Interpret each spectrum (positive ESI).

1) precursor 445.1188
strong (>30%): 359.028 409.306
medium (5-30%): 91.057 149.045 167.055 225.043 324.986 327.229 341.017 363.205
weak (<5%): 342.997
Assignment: Likely siloxane background ion. Confidence 0.95. RT 2096 s.

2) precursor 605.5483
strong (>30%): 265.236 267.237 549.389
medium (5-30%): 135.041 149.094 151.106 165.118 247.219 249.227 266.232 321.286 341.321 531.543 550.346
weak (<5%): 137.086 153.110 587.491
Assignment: The ion is C39H73O4+. A better scan would help confirm this. Some main peaks are unassigned, so the spectrum may be mixed. RT 2134 s.

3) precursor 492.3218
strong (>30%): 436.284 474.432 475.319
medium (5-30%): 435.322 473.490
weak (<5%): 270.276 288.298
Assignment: Tentative composition C28H47NO4P+. This ion alone may not settle the call. RT 2093 s.

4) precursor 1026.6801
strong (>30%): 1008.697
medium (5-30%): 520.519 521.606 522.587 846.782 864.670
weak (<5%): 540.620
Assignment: Tentative composition C52H98NO18+. What was isolated is the M+2 isotope of that ion. RT 2118 s.

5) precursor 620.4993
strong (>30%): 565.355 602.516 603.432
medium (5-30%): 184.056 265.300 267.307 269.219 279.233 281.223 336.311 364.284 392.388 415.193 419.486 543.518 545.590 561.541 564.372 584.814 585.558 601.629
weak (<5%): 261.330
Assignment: The ion is C34H71NO6P+. A better scan would help confirm this. RT 2136 s.

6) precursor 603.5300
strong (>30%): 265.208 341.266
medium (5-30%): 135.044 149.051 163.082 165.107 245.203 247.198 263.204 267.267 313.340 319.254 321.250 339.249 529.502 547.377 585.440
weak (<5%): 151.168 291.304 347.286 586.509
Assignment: Tentative composition C39H71O4+. A better scan would help confirm this. Some main peaks are unassigned, so the spectrum may be mixed. RT 2090 s.

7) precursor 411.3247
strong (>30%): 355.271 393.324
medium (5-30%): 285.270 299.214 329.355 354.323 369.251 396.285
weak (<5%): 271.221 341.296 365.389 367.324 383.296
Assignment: Tentative composition C28H43O2+. A better scan would help confirm this. RT 2110 s.

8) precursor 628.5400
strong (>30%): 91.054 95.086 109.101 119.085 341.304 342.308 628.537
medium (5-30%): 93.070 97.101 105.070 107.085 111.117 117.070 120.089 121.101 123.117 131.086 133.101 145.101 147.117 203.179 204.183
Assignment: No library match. No confident formula. Small ions: 147.117 C11H15+, 145.101 C11H13+, 133.101 C10H13+, 131.086 C10H11+, 123.117 C9H15+, 121.101 C9H13+, 119.085 C9H11+, 117.070 C9H9+, 111.117 C8H15+, 109.101 C8H13+, 107.085 C8H11+, 105.070 C8H9+, 97.101 C7H13+, 95.086 C7H11+, 93.070 C7H9+, 91.054 C7H7+. RT 2141 s.

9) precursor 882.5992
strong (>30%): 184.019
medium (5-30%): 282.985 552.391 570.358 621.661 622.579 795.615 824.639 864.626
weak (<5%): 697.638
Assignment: Tentative composition C52H85NO8P+. Some main peaks are unassigned, so the spectrum may be mixed. RT 2084 s.

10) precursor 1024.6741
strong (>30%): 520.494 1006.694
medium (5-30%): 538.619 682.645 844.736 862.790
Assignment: Tentative composition C52H98NO18+. A better scan would help confirm this. Some main peaks are unassigned, so the spectrum may be mixed. RT 2098 s.

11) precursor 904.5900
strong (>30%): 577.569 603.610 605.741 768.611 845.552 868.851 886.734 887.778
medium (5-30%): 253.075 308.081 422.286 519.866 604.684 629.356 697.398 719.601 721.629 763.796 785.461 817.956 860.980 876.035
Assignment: Tentative composition C47H87NO13P+. A better scan would help confirm this. RT 2126 s.

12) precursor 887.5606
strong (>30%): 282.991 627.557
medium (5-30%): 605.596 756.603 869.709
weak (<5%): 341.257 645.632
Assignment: C45H85NaO13P+; most likely C45H85O13P as [M+Na]+. No structure assigned. Likely class: Glycerophospholipids. A better scan would help confirm this. Confidence 0.93. RT 2143 s.

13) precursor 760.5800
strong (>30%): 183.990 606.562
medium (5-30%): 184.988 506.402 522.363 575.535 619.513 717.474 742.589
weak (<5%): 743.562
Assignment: Tentative composition C42H83NO8P+. A better scan would help confirm this. Some main peaks are unassigned, so the spectrum may be mixed. RT 2080 s.

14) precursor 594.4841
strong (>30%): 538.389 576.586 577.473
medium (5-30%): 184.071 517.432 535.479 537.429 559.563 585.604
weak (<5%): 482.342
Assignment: Tentative composition C32H69NO6P+. Some main peaks are unassigned, so the spectrum may be mixed. RT 2164 s.

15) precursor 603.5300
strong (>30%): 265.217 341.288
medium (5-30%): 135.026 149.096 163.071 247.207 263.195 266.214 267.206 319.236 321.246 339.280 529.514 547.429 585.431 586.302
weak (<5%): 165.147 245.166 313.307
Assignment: Tentative composition C39H71O4+. A better scan would help confirm this. RT 2163 s.

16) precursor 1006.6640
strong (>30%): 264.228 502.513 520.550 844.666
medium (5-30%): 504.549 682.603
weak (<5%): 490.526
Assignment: The ion is C52H96NO17+. A better scan would help confirm this. Some main peaks are unassigned, so the spectrum may be mixed. RT 2136 s.

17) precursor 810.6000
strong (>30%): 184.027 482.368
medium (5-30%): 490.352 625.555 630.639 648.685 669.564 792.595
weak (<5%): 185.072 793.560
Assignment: Tentative composition C46H85NO8P+. A better scan would help confirm this. RT 2114 s.

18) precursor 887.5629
strong (>30%): 282.971 627.555 [C38H75O6+]
medium (5-30%): 605.581 756.617 869.598
weak (<5%): 341.307
Assignment: C47H84O13P+; most likely C47H83O13P as [M+H]+. No structure assigned. A better scan would help confirm this. Confidence 0.77. RT 2078 s.

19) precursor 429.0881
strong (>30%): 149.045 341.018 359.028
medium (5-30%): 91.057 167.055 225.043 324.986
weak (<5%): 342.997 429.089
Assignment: Likely siloxane background ion. Confidence 0.95. RT 2103 s.

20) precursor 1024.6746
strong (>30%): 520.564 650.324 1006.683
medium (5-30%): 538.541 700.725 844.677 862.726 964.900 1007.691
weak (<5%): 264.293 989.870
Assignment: Tentative composition C52H98NO18+. A better scan would help confirm this. Some main peaks are unassigned, so the spectrum may be mixed. RT 2160 s.

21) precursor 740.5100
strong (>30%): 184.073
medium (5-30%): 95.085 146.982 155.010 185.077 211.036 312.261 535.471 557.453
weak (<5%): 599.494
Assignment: Tentative composition C41H73NO8P+. What was isolated is the M+2 isotope of that ion. Confidence 0.68. RT 2091 s.

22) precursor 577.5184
strong (>30%): 95.085 [C7H11+] 109.101 [C8H13+] 465.254 577.516 [C37H69O4+ precursor]
medium (5-30%): 97.101 [C7H13+] 111.117 [C8H15+] 121.101 [C9H13+] 123.117 [C9H15+] 135.117 [C10H15+] 137.132 [C10H17+] 149.132 [C11H17+] 239.237 [C16H31O+] 265.252 [C18H33O+] 298.310 409.192 521.317
weak (<5%): 107.085 [C8H11+] 151.148 [C11H19+] 219.174 [C15H23O+] 247.242 [C18H31+] 299.312
Assignment: Tentative composition C37H69O4+. Confidence 0.80. RT 2123 s.

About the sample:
Organism or sample type: Homo sapiens
Mass spectrometer: LTQ Orbitrap Velos
Study design: Lipidomics of human 2B4 cells mock-infected or infected with icSARS-CoV or the icSARS-CoV delta ORF6 mutant at MOI 5. Cells were harvested over a time course from 0 to 72 h post-infection, with replicates per group.
Preparation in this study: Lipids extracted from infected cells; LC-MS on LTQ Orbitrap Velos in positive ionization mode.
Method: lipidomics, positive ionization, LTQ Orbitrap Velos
Time: 60 h post-infection
Treatment: icSARS-CoV infection
Strain: 2B4
Material: cells
Dose: MOI 5
Study: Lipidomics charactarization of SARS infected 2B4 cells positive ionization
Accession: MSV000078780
